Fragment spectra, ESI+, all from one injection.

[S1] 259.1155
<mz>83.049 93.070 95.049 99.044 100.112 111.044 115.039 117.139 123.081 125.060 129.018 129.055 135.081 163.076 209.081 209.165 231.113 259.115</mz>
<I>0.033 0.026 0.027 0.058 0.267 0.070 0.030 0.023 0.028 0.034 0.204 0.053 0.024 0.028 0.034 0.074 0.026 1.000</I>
<ann>"C5H7O+" "C7H9+" "C6H7O+" "C5H7O2+" "" "C6H7O2+" "C5H7O3+" "" "C8H11O+" "C7H9O2+" "C5H5O4+" "C6H9O3+" "C9H11O+" "C10H11O2+ (loss of H9NaO4)" "" "" "" "precursor"</ann>
ID: Best ion formula, uncertain: C10H20NaO6+. (p = 0.75). Eluted at 188 s.

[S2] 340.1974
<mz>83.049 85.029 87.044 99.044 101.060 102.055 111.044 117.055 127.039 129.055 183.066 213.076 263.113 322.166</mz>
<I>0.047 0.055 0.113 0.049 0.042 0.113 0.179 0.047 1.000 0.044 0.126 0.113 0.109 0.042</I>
<ann>"C5H7O+" "C4H5O2+" "C4H7O2+" "C5H7O2+" "C5H9O2+" "" "C6H7O2+" "C5H9O3+" "C6H7O3+" "C6H9O3+" "C9H11O4+" "" "C11H19O7+ (loss of C3H11NO)" ""</ann>
ID: C14H30NO8+; most likely C14H26O8 as [M+NH4]+. No structure assigned. (p = 0.86). Eluted at 189 s.

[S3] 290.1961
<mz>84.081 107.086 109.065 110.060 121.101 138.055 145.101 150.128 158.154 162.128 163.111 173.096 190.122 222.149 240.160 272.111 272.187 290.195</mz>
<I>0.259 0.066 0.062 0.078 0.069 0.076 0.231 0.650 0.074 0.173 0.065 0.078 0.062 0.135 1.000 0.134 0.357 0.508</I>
<ann>"C5H10N+" "C8H11+" "C7H9O+" "C6H8NO+" "C9H13+" "C7H8NO2+" "C11H13+" "C10H16N+" "C9H20NO+" "C11H16N+" "C11H15O+" "C12H13O+" "C12H16NO+" "C13H20NO2+ (loss of CH8O3)" "C13H22NO3+ (loss of CH6O2)" "" "" "precursor"</ann>
ID: C14H28NO5+; most likely C14H27NO5 as [M+H]+. No structure assigned. (p = 0.83). Eluted at 195 s.

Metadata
Source given for the study: environmental samples
Instrument: Q Exactive
Preparation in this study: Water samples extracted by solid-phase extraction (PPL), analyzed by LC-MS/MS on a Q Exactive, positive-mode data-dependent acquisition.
Extract: solid-phase extraction (PPL)
Material: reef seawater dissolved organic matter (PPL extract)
Setting: coral reef, Moorea
Title: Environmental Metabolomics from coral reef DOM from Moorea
